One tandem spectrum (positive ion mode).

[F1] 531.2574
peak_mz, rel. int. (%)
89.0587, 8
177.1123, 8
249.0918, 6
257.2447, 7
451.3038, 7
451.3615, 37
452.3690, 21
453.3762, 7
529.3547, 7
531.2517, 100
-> Precursor loses SO3 to 451.3038. Small ions: 89.0587 C4H9O2+. Possible markers: 89.0587 (polyethylene glycol unit). No formula scored well. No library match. It comes off at 372 s.

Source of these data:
Sample origin: Homo sapiens
Acquired on: maXis
Preparation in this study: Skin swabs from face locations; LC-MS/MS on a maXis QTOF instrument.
Time: day 14, 88 hours after use
Material: facial skin swab
Treatment: Colgate facial cleanser
Study: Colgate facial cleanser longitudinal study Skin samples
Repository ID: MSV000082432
